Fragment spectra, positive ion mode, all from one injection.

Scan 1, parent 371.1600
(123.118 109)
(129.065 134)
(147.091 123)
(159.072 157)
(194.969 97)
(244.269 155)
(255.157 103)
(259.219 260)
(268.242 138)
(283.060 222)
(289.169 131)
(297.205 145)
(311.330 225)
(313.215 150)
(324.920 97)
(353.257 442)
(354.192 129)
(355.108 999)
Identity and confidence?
Low-mass fragments fit 129.065 C5H9N2O2+. tR 32.0 min.

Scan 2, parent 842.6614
(184.023 999) C7H6NO5+
(184.870 27)
(580.497 31)
(604.604 58) C40H78NO2+
(622.653 27)
(718.760 26)
(749.336 19)
(766.676 268)
(782.669 45)
(783.658 31)
(784.677 114)
(796.729 24)
(812.313 123)
(813.400 61)
(823.811 37)
(824.827 50)
(833.007 38)
(833.715 36)
Annotation?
Ion formula probably C48H93NO8P+. (p = 0.56). tR 23.5 min.

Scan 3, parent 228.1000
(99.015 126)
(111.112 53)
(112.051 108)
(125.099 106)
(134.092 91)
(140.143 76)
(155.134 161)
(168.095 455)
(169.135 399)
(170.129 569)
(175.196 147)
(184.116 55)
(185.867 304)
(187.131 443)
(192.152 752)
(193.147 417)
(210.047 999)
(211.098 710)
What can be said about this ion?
Unknown. tR 31.0 min.

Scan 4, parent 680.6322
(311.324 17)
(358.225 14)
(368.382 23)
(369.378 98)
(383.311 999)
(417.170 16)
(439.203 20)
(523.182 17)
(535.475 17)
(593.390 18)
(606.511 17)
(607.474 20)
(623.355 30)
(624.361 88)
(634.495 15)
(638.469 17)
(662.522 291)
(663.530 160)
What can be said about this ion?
Ion formula probably C46H82NO2+. Another ion of the same compound would help confirm this. Much of the strong signal is not assigned to this ion. tR 28.7 min.

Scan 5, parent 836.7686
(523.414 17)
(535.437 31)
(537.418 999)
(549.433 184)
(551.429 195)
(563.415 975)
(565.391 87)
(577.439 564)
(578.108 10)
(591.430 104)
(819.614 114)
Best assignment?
Composition C52H102NO6+; not identified further. A better scan would help confirm this. Much of the strong signal is not assigned to this ion. tR 27.8 min.

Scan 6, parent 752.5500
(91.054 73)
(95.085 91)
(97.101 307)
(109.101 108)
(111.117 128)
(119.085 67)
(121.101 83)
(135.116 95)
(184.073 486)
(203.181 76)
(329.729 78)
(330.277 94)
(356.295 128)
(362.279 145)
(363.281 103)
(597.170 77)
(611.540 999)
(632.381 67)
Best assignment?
Low-mass fragments fit 121.101 C9H13+, 111.117 C8H15+, 109.101 C8H13+, 97.101 C7H13+, 95.085 C7H11+, 91.054 C7H7+. tR 20.5 min.

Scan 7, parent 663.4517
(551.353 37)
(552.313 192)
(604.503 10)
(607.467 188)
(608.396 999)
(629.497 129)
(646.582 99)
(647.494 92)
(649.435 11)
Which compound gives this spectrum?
Composition C42H64O4P+; not identified further. A better scan would help confirm this. tR 33.7 min.

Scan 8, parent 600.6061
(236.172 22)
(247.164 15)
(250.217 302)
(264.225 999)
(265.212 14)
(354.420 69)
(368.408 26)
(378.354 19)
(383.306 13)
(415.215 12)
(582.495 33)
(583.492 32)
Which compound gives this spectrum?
Ion formula probably C41H78NO+. A better scan would help confirm this. Much of the strong signal is not assigned to this ion. tR 24.9 min.

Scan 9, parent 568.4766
(97.101 75) C7H13+
(111.117 59) C8H15+
(117.091 55) C6H13O2+
(131.069 17)
(133.086 999)
(177.112 265)
(195.123 18)
(221.138 27)
(239.148 31)
(269.284 17)
(283.174 34)
(306.852 83)
(313.309 25)
(327.201 86) C14H31O8+
(357.333 19)
(408.797 17)
(488.764 24)
(551.446 24)
Identity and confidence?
Tentatively CCCCCCCCCCCCCCCCOCCOCCOCCOCCOCCOCCOCCO or a related isomer (C30H62O8, [M+NH4]+). Likely class: Organooxygen compounds. (p = 0.64). tR 10.6 min.
Candidates for C30H62O8 [M+NH4]+, with the chance of each: 0.64 CCCCCCCCCCCCCCCCOCCOCCOCCOCCOCCOCCOCCO | 0.36 not listed

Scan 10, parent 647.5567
(95.085 17) C7H11+
(97.101 11) C7H13+
(109.101 19) C8H13+
(111.116 9) C8H15+
(123.117 9) C9H15+
(151.148 7) C11H19+
(263.256 8)
(264.259 7)
(298.309 6)
(341.305 26) C21H41O3+
(347.177 8)
(363.289 8)
(396.265 6)
(441.290 16)
(535.296 12)
(591.355 15)
(629.655 7)
(647.557 999) C39H76NaO5+ (precursor)
What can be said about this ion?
Likely formula C39H76O5 ([M+Na]+, ion C39H76NaO5+). (p = 0.97). tR 25.1 min.

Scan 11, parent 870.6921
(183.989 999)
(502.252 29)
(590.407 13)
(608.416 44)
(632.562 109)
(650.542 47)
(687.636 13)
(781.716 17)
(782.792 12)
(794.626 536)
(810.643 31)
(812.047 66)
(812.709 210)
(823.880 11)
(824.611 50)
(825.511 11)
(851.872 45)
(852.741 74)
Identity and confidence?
Ion formula probably C50H97NO8P+. tR 24.4 min.

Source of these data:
Organism: Homo sapiens
MS platform: LTQ Velos ETD
Preparation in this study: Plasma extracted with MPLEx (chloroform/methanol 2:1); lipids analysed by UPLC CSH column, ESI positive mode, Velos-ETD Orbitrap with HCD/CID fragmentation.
Run details: clinical group: undiagnosed disease network participant (proband or relative); method: LC-MS/MS lipidomics, positive mode; material: blood plasma
Data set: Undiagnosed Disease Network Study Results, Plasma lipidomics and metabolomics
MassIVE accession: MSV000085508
